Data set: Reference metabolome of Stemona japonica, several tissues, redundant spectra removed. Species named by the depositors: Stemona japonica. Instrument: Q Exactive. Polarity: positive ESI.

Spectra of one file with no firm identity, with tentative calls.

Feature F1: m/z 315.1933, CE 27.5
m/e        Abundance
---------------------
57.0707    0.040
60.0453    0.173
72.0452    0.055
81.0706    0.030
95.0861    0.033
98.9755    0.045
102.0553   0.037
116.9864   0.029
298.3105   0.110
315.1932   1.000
By mass alone: 102.0553 C4H8NO2+, 95.0861 C7H11+. No confident formula. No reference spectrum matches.

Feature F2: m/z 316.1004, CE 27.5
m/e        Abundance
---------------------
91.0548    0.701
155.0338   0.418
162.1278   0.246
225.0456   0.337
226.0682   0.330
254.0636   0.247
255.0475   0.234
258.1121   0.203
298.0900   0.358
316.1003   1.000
Neutral losses: H2O to 298.0900. Peaks explained: 298.0900 C17H16NO2S+, 226.0682 C14H12NS+, 91.0548 C7H7+. Best ion formula, uncertain: C17H18NO3S+. (p = 0.60)

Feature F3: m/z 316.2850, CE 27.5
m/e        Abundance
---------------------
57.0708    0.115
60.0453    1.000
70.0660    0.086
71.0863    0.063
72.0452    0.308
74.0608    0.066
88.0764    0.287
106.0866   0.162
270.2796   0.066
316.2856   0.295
Peaks explained: 106.0866 C4H12NO2+, 88.0764 C4H10NO+, 72.0452 C3H6NO+, 70.0660 C4H8N+, 60.0453 C2H6NO+, 57.0708 C4H9+. Ion C18H38NO3+, likely [M+H]+ of C18H37NO3; structure open. (p = 0.72)

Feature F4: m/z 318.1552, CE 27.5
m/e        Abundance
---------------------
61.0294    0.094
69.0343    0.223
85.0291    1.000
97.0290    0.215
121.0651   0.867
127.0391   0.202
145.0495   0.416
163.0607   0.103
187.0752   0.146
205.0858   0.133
Assigned ions: 145.0495 C6H9O4+, 121.0651 C8H9O+, 85.0291 C4H5O2+. [M+NH4]+ of C14H20O7; a weak lead is Salidroside, OCC1OC(OCCc2ccc(O)cc2)C(O)C(O)C1O or something close to it. (p = 0.67).
Chance of each structure for C14H20O7 [M+NH4]+: Salidroside, OCC1OC(OCCc2ccc(O)cc2)C(O)C(O)C1O (0.67) | OCCc1ccc(OC2OC(CO)C(O)C(O)C2O)cc1 (0.09) | not listed (0.24)

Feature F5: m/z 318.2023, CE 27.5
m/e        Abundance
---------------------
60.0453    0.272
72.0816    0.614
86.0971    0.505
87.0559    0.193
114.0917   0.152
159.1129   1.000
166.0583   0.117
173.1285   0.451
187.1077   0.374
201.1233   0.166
Peaks explained: 173.1285 C8H17N2O2+, 159.1129 C7H15N2O2+, 86.0971 C5H12N+, 72.0816 C4H10N+. [M+H]+ of C14H27N3O5; a weak lead is Ser-Val-Leu, CC(C)CC(NC(=O)C(NC(=O)C(N)CO)C(C)C)C(=O)O or something close to it. (p = 0.52).
Chance of each structure for C14H27N3O5 [M+H]+: Ser-Val-Ile, CCC(C)C(NC(=O)C(NC(=O)C(N)CO)C(C)C)C(=O)O (0.20) | Ser-Val-Leu, CC(C)CC(NC(=O)C(NC(=O)C(N)CO)C(C)C)C(=O)O (0.15) | Ser-Leu-Val, CC(C)CC(NC(=O)C(N)CO)C(=O)NC(C(=O)O)C(C)C (0.07) | not listed (0.58)

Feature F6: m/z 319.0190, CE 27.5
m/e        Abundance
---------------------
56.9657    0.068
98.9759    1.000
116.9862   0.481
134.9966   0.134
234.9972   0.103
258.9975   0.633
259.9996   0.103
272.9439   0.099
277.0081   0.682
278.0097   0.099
Probably not a sample metabolite as such: calcium adduct ion, CaC13H13NO4S+. (p = 0.59)

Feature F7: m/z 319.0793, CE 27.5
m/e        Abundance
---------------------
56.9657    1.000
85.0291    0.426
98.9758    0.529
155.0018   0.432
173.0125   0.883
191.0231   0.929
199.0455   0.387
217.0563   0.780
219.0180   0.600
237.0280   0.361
No confident formula. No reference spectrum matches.

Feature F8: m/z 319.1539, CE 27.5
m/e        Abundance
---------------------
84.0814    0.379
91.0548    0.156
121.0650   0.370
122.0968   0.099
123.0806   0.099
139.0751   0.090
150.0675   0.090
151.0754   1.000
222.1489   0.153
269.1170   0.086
By mass alone: 121.0650 C8H9O+, 91.0548 C7H7+, 84.0814 C5H10N+. Possible markers: 91.0548 (benzyl or tropylium), 84.0814 (lysine or pipecolate immonium). No confident formula. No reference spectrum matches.

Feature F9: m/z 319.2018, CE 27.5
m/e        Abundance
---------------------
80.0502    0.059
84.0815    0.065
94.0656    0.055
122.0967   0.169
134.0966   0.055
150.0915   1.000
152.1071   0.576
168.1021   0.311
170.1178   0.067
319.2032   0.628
Ion C18H27N2O3+, likely [M+H]+ of C18H26N2O3; structure open. (p = 0.87)

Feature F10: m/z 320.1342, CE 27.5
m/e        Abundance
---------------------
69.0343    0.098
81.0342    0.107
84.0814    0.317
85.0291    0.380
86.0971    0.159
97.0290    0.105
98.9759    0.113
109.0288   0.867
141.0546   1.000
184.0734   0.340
By mass alone: 141.0546 C7H9O3+, 109.0288 C6H5O2+, 85.0291 C4H5O2+. No confident formula. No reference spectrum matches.

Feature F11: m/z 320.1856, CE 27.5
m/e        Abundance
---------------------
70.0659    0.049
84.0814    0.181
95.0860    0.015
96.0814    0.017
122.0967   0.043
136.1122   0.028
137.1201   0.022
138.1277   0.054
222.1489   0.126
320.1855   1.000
Fragment formulas: 222.1489 C13H20NO2+, 84.0814 C5H10N+. Ion C18H26NO4+, likely [M+H]+ of C18H25NO4; structure open. (p = 0.84).
Chance of each structure for C18H25NO4 [M+H]+: Neostemonine, COC1=C(C)C(=O)OC1=C1OC2CCCN3CCCC3C2C1C (0.18) | not listed (0.82)

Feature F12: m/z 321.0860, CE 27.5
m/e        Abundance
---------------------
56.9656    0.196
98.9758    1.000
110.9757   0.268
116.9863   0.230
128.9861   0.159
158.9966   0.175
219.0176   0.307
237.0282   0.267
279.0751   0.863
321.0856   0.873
Probably not a sample metabolite as such: calcium adduct ion, CaC11H21O8+. (p = 0.61)

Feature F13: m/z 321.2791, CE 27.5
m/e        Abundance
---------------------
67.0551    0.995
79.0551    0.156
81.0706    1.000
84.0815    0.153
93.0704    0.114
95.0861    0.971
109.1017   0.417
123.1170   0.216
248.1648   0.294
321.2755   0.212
By mass alone: 123.1170 C9H15+, 109.1017 C8H13+, 95.0861 C7H11+. No confident formula. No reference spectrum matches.

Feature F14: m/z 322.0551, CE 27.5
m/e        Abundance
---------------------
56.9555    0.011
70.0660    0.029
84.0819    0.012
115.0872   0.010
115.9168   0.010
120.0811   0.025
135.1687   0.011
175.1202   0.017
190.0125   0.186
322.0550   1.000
Neutral losses: C5H8O4 to 190.0125. By mass alone: 120.0811 C8H10N+, 115.0872 C5H11N2O+. Formula candidates: C9H13ClN5O6+ (49% of fragment height). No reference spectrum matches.

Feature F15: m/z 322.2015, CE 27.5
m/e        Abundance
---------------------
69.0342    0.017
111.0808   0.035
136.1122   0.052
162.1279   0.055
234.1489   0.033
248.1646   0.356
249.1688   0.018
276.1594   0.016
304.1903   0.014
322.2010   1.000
[M+H]+ of C18H27NO4; a weak lead is Croomine, CC1CC(C2CCC3N2CCCCC32CC(C)C(=O)O2)OC1=O or something close to it. (p = 0.66).
Chance of each structure for C18H27NO4 [M+H]+: Croomine, CC1CC(C2CCC3N2CCCCC32CC(C)C(=O)O2)OC1=O (0.32) | not listed (0.68)

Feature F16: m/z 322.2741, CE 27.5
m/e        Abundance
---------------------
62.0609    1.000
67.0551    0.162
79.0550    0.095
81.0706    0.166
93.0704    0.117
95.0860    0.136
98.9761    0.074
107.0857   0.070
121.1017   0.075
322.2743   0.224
Fragments: 81.0706 C6H9+, 62.0609 C2H8NO+. A weak lead: NAE 18:3, C20H35NO2, [M+H]+. (p = 0.96)

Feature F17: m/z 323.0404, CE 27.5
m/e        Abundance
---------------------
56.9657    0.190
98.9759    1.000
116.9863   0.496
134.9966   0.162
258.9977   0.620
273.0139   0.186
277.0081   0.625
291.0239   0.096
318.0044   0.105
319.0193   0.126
No confident formula. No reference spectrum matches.

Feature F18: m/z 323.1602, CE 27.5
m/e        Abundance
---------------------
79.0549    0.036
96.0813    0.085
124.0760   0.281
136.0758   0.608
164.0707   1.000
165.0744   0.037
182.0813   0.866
Assigned ions: 182.0813 C9H12NO3+, 164.0707 C9H10NO2+, 136.0758 C8H10NO+, 124.0760 C7H10NO+. Best ion formula, uncertain: C16H23N2O5+. (p = 0.51)

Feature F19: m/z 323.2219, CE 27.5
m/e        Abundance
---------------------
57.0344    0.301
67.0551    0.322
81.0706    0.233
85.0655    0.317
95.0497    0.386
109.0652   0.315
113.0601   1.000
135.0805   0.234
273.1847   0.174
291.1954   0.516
Neutral losses: CH4O to 291.1954. Fragments: 291.1954 C18H27O3+, 113.0601 C6H9O2+, 95.0497 C6H7O+, 67.0551 C5H7+. A weak lead: FA 18:4;O2 methyl ester, C19H30O4, [M+H]+. (p = 0.54)

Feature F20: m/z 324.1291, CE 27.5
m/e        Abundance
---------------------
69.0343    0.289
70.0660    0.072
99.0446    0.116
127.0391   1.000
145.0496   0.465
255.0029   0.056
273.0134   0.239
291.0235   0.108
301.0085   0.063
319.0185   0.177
Peaks explained: 145.0496 C6H9O4+, 127.0391 C6H7O3+, 69.0343 C4H5O+. Ion C12H22NO9+, likely [M+NH4]+ of C12H18O9; structure open. (p = 0.80)

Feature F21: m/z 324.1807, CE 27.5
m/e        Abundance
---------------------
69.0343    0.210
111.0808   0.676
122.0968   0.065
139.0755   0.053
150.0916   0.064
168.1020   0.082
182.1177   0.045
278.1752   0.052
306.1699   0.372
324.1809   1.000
Neutral losses: H2O to 306.1699. Main product ions: 306.1699 C17H24NO4+, 168.1020 C9H14NO2+, 150.0916 C9H12NO+, 122.0968 C8H12N+, 111.0808 C7H11O+, 69.0343 C4H5O+. Ion C17H26NO5+, likely [M+H]+ of C17H25NO5; structure open. (p = 0.84).
Chance of each structure for C17H25NO5 [M+H]+: CCC1C2C(CCCN3C(=O)CCC23)OC12OC(=O)C(C)C2O (0.15) | CC1CC(C2CCC3N2CCCC2OC(=O)C(C)C23O)OC1=O (in silico) (0.03) | not listed (0.82)

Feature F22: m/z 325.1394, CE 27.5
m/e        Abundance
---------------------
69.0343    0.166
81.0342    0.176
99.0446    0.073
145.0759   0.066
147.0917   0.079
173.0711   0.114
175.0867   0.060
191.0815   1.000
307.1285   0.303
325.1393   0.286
Neutral losses: H2O to 307.1285. Fragment formulas: 307.1285 C15H19N2O5+, 191.0815 C10H11N2O2+, 173.0711 C10H9N2O+, 147.0917 C9H11N2+, 81.0342 C5H5O+, 69.0343 C4H5O+. [M+H]+ of C15H20N2O6, probably Quinoxalinedione + 2Methyl +, Cc1cc2[nH]c(=O)c(=O)n(CC(O)C(O)C(O)CO)c2cc1C. (p = 0.83).
Chance of each structure for C15H20N2O6 [M+H]+: Quinoxalinedione + 2Methyl +, Cc1cc2[nH]c(=O)c(=O)n(CC(O)C(O)C(O)CO)c2cc1C (0.83) | not listed (0.17)

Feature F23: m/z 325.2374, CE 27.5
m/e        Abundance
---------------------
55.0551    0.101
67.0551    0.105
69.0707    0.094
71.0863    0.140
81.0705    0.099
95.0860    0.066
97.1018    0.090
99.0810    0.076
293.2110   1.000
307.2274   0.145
Neutral losses: H2O to 307.2274, CH4O to 293.2110. Fragments: 307.2274 C19H31O3+, 293.2110 C18H29O3+, 71.0863 C5H11+, 67.0551 C5H7+. A weak lead: FA 18:3;O2 methyl ester, C19H32O4, [M+H]+. (p = 0.65)

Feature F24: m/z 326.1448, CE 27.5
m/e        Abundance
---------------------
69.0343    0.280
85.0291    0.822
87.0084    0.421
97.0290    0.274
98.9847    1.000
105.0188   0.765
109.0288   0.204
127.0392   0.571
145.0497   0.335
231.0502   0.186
Ion C12H24NO9+, likely [M+NH4]+ of C12H20O9; structure open. (p = 0.98).
Chance of each structure for C12H20O9 [M+NH4]+: CC(C)OC1OC(COC(=O)CC(=O)O)C(O)C(O)C1O (in silico) (0.15) | CCCOC1OC(COC(=O)CC(=O)O)C(O)C(O)C1O (in silico) (0.06) | not listed (0.79)

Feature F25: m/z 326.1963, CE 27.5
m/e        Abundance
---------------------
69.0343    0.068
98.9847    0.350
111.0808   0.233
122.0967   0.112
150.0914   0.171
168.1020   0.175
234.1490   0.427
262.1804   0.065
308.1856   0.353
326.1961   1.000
Neutral losses: H2O to 308.1856, CH2O2 + H2O to 262.1804. Peaks explained: 308.1856 C17H26NO4+, 234.1490 C14H20NO2+, 111.0808 C7H11O+. Ion C17H28NO5+, likely [M+H]+ of C17H27NO5; structure open. (p = 0.89).
Chance of each structure for C17H27NO5 [M+H]+: CC1CC(C2CCC3C(C(C)C(=O)O)C(O)CCCN23)OC1=O (in silico) (0.10) | not listed (0.90)

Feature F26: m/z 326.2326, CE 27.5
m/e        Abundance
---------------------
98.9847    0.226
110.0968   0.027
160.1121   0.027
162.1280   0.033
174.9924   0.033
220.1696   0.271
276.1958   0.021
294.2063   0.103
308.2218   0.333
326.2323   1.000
Neutral losses: H2O to 308.2218, CH4O to 294.2063. Main product ions: 308.2218 C18H30NO3+, 294.2063 C17H28NO3+, 220.1696 C14H22NO+, 162.1280 C11H16N+. Ion C18H32NO4+, likely [M+H]+ of C18H31NO4; structure open. (p = 0.84)

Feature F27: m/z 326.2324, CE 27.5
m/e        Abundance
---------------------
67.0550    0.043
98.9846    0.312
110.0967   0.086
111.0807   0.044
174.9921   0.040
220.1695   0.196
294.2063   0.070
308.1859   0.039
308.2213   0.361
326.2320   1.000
Neutral losses: H2O to 308.2213, CH4O to 294.2063. Peaks explained: 308.2213 C18H30NO3+, 220.1695 C14H22NO+, 110.0967 C7H12N+. Ion C18H32NO4+, likely [M+H]+ of C18H31NO4; structure open. (p = 0.84)

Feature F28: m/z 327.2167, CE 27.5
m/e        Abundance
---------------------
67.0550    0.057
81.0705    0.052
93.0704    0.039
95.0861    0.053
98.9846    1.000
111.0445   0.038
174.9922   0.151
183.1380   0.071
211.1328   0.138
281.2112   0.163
Neutral losses: CH2O2 to 281.2112. Fragment formulas: 281.2112 C17H29O3+, 211.1328 C12H19O3+, 183.1380 C11H19O2+. Best ion formula, uncertain: C18H31O5+. Some main peaks are unassigned, so the spectrum may be mixed.

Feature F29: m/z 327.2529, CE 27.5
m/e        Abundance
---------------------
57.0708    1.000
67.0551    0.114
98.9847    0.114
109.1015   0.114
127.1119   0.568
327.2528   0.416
By mass alone: 127.1119 C8H15O+, 109.1015 C8H13+. No confident formula. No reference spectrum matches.

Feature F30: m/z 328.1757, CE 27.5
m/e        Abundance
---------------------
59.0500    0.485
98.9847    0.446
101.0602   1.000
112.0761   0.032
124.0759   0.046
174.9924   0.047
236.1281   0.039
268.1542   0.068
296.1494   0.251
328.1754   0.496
Neutral losses: CH4O to 296.1494. Assigned ions: 296.1494 C15H22NO5+, 101.0602 C5H9O2+, 59.0500 C3H7O+. Ion C16H26NO6+, likely [M+H]+ of C16H25NO6; structure open. (p = 0.72)

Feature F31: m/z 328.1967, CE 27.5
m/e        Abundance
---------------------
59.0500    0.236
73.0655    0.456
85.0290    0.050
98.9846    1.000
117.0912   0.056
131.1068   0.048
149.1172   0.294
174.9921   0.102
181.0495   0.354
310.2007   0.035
By mass alone: 149.1172 C7H17O3+, 117.0912 C6H13O2+. No confident formula. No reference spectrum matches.

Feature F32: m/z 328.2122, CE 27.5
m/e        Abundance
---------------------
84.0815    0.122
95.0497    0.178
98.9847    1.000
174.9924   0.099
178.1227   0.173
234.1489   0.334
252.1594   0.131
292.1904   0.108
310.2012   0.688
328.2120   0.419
Neutral losses: H2O to 310.2012, 2 H2O to 292.1904. By mass alone: 95.0497 C6H7O+. No confident formula. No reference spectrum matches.

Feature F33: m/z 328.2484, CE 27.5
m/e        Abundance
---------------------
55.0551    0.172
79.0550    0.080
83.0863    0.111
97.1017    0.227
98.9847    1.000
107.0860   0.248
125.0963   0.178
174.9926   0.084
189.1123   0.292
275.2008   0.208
Assigned ions: 189.1123 C9H17O4+, 107.0860 C8H11+. Composition C18H34NO4+; not identified further. (p = 0.93)

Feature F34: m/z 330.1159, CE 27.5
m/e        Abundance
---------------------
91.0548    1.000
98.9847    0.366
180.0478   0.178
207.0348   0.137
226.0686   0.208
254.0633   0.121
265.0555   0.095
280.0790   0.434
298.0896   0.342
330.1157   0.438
Neutral losses: CH4O to 298.0896. Main product ions: 298.0896 C17H16NO2S+, 280.0790 C17H14NOS+, 254.0633 C15H12NOS+, 226.0686 C14H12NS+, 180.0478 C9H10NOS+, 91.0548 C7H7+. Best ion formula, uncertain: C18H20NO3S+. (p = 0.60)
